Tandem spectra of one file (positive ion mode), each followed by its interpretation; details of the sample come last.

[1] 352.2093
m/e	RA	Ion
71.0865	2	C5H11+
73.0659	6	C4H9O+
79.0551	2	C6H7+
101.0605	7	C5H9O2+
105.0706	11	C8H9+
107.0499	2	C7H7O+
107.0861	1	C8H11+
109.0653	2	C7H9O+
115.0758	30	C6H11O2+
116.0792	7
117.0553	3	C5H9O3+
121.0653	17	C8H9O+
129.0918	2	C7H13O2+
135.0814	3	C9H11O+
137.0598	2	C8H9O2+
139.0760	2	C8H11O2+
153.0547	2	C8H9O3+
163.0758	3	C10H11O2+
177.1279	2	C12H17O+
181.0860	2	C10H13O3+
205.1229	3
211.1124	5	C15H15O+
240.0686	2
293.1549	3
352.2098	100	C17H31NNaO5+ precursor
What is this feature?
Likely formula C17H31NO5 ([M+Na]+, ion C17H31NNaO5+). Another ion of the same compound would help confirm this. Confidence 0.84. Elutes at 449 s.

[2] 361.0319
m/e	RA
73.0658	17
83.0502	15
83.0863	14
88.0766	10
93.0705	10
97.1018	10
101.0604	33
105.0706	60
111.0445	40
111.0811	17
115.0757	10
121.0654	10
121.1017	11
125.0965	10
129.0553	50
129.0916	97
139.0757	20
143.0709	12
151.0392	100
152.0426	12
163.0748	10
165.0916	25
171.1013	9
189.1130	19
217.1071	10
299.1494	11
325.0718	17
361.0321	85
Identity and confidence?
Fragments with one fitting formula: 143.0709 C7H11O3+, 129.0553 C6H9O3+, 121.1017 C9H13+, 121.0654 C8H9O+, 111.0811 C7H11O+, 105.0706 C8H9+, 101.0604 C5H9O2+, 97.1018 C7H13+, 93.0705 C7H9+, 88.0766 C4H10NO+, 83.0863 C6H11+, 83.0502 C5H7O+, 73.0658 C4H9O+. Elutes at 449 s.

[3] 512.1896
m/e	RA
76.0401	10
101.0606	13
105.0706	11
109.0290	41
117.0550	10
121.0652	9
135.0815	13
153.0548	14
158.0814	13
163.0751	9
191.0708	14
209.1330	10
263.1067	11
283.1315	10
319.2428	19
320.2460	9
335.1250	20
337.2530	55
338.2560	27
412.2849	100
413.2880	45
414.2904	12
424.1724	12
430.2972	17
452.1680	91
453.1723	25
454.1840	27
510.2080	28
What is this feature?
Best ion formula, uncertain: C27H30NO9+. Another ion of the same compound would help confirm this. Much of the strong signal is not assigned to this ion. Elutes at 451 s.

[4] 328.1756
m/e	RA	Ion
90.0558	19
105.0705	100	C8H9+
106.0738	9
113.0966	5	C7H13O+
127.1123	7	C8H15O+
168.1021	4	C9H14NO2+
177.1641	4	C13H21+
252.1956	5
275.1278	13	C16H19O4+ (2 H2O + NH3 lost)
293.1385	26	C16H21O5+ (H2O + NH3 lost)
294.1421	5
294.2066	14
312.2180	4
Which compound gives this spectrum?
Best ion formula, uncertain: C16H26NO6+. Confidence 0.65. Elutes at 451 s.

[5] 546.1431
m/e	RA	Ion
102.0380	11	C4H8NS+
118.0323	6	C4H8NOS+
130.0502	8	C5H8NO3+
146.0275	5	C5H8NO2S+
148.0429	100	C5H10NO2S+
149.0468	5
151.0392	56	C8H7O3+
152.0428	5
162.0221	8	C5H8NO3S+
173.0964	5	C12H13O+
175.0753	5	C11H11O2+
190.0534	13	C7H12NO3S+
196.0604	6	C9H10NO4+
203.0705	29	C12H11O3+
204.0743	4
231.0652	33	C13H11O4+
232.0688	5
233.0812	10	C13H13O4+
259.0604	5	C14H11O5+
277.0709	26	C14H13O6+
278.0738	4
334.0748	13	C16H16NO5S+
337.2529	8
352.0848	7
380.0799	15
412.2851	7
486.2548	4
Which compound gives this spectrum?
Best ion formula, uncertain: C26H28NO10S+. Confidence 0.61. Elutes at 452 s.

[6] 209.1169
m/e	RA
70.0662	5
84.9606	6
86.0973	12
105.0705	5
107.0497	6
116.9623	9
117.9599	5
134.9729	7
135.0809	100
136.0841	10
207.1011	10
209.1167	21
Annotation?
Fragments with one fitting formula: 107.0497 C7H7O+, 105.0705 C8H9+, 86.0973 C5H12N+, 70.0662 C4H8N+. Elutes at 453 s.

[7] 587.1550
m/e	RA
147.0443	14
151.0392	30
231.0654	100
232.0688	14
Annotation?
Formula candidates: C24H31N2O13S+, score 0.21. Elutes at 453 s.

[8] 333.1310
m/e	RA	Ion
73.0658	5	C4H9O+
101.0605	12	C5H9O2+
105.0706	5	C8H9+
127.0759	9	C7H11O2+
129.0551	10	C6H9O3+
129.0915	5	C7H13O2+
151.0392	15	C8H7O3+
153.0548	13	C8H9O3+
165.0913	100	C10H13O2+
166.0946	14
171.1018	10	C9H15O3+
209.0451	4	C10H9O5+
261.0735	27	C12H14NaO5+ (C4H8O lost)
265.0344	21
266.0379	13
269.1174	26
270.1207	6
333.1310	40	C16H22NaO6+ precursor
What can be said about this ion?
Likely formula C16H22O6 ([M+Na]+, ion C16H22NaO6+). Confidence 0.83. Elutes at 454 s.

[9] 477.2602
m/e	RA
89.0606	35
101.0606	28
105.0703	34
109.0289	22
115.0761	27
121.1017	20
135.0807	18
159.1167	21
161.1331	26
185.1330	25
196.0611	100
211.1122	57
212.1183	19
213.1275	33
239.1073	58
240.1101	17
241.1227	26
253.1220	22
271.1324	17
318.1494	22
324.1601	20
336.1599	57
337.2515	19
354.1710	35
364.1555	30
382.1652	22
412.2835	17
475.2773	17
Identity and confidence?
Fragments with one fitting formula: 161.1331 C12H17+, 159.1167 C12H15+, 121.1017 C9H13+, 115.0761 C6H11O2+, 109.0289 C6H5O2+, 105.0703 C8H9+, 101.0606 C5H9O2+, 89.0606 C4H9O2+. Elutes at 455 s.

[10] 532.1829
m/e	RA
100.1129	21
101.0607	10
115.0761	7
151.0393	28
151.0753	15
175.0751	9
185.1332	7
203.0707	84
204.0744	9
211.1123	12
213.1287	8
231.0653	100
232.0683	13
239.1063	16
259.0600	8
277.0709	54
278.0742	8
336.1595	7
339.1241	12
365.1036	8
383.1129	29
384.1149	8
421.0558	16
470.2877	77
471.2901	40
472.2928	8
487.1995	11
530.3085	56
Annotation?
Fragments with one fitting formula: 115.0761 C6H11O2+, 101.0607 C5H9O2+, 100.1129 C6H14N+. Elutes at 455 s.

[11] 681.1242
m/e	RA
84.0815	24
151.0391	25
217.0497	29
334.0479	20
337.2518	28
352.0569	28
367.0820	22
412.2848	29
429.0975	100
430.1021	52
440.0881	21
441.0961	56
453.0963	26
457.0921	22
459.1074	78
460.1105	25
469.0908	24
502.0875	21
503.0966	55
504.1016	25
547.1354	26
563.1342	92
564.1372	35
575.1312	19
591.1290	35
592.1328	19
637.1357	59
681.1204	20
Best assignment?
Losses from the precursor: CO2 to 637.1357. Fragments with one fitting formula: 84.0815 C5H10N+. Elutes at 456 s.

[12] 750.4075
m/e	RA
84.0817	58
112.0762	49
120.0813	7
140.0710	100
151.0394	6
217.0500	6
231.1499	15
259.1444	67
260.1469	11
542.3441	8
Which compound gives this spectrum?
Fragments with one fitting formula: 120.0813 C8H10N+, 112.0762 C6H10NO+, 84.0817 C5H10N+. Elutes at 456 s.

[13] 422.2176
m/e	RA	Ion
109.0290	9	C6H5O2+
164.0836	7
165.0912	100	C10H13O2+
166.0946	10
181.0863	15	C10H13O3+
299.1644	7	C19H23O3+
353.2476	4
Annotation?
Likely formula C22H28O7 ([M+NH4]+, ion C22H32NO7+). Confidence 0.85. Elutes at 457 s.

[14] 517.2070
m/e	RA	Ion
73.0656	10	C4H9O+
89.0242	9	C3H5O3+
101.0604	24	C5H9O2+
105.0705	5	C8H9+
115.0758	9	C6H11O2+
117.0550	13	C5H9O3+
135.0809	56	C9H11O+
136.0842	5
145.0496	5	C6H9O4+
151.0392	63	C8H7O3+
152.0425	6
173.0964	100	C12H13O+
174.0999	13
175.0373	12
191.0552	14	C7H11O6+
191.1064	8	C12H15O2+
217.0498	22	C12H9O4+
233.1174	10	C14H17O3+
255.1022	5	C16H15O3+
311.0908	5	C18H15O5+
319.2418	7
334.1440	6
337.2531	9
412.2848	7
462.2664	5
464.2756	4
483.2056	5
Best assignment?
Likely formula C27H32O10 ([M+H]+, ion C27H33O10+). Confidence 0.77. Elutes at 457 s.

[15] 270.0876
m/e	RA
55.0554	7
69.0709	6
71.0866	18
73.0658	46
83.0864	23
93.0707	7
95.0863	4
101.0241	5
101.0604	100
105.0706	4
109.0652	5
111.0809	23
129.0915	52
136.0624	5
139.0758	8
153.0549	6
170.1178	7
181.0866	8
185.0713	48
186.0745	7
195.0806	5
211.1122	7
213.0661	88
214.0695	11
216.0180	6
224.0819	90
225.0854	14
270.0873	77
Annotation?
Likely formula C14H11N3O3 ([M+H]+, ion C14H12N3O3+). Elutes at 457 s.

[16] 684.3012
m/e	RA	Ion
412.2851	4
434.2425	17
435.2471	4
478.2314	100
479.2345	31
480.2373	5
521.2368	8
539.2151	10
594.2703	5
653.2808	11	C34H40N5NaO7+•
654.2877	27
655.2925	12
Which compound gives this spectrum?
Best ion formula, uncertain: C35H43N5NaO8+. Another ion of the same compound would help confirm this. Confidence 0.77. Elutes at 457 s.

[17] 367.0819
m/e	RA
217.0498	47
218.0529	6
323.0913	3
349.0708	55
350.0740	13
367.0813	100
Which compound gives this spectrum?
Formula candidates: C20H15O7+, score 0.80; C12H21N2O7P2+, score 0.10. Top candidate: [M+H]+ of C20H14O7. Assuming C20H15O7+: main product ions: 349.0708 C20H13O6+, 323.0913 C19H15O5+, 217.0498 C12H9O4+. Elutes at 458 s.

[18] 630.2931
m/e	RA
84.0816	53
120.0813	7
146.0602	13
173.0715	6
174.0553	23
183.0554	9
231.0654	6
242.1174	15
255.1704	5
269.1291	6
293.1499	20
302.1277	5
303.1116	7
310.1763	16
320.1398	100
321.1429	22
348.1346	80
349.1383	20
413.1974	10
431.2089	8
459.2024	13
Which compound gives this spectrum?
Fragments with one fitting formula: 120.0813 C8H10N+, 84.0816 C5H10N+. Elutes at 458 s.

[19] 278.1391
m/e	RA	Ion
69.0709	23	C5H9+
76.0403	100	C2H6NO2+
105.0705	6	C8H9+
107.0498	83	C7H7O+
108.0530	7
127.0395	5	C6H7O3+
136.0760	4	C8H10NO+
219.1745	6
What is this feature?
[M+H]+ of C15H19NO4; best candidate, uncertain: CC(C)=CCOc1ccc(CC(=O)NCC(=O)O)cc1. Class: Carboxylic acids and derivatives. Confidence 0.57. Elutes at 458 s.
Candidates for C15H19NO4 [M+H]+, with the chance of each: 0.57 CC(C)=CCOc1ccc(CC(=O)NCC(=O)O)cc1; 0.43 none of these

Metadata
Species: Fusarium fujikuroi
Instrument: Q Exactive
Study design: Fusarium fujikuroi was grown in high- or low-nitrogen ICI medium, with or without conditioned medium from Ralstonia solanacearum GMI1000 or its ralsolamycin-deficient ΔrmyA mutant. The study asks how the bacterial lipopeptide ralsolamycin changes fungal secondary metabolite production.
Sample: medium: low-nitrogen ICI medium (6 mM NH4NO3); treatment: unconditioned medium control; material: culture extract
Dataset: Fusarium
Accession: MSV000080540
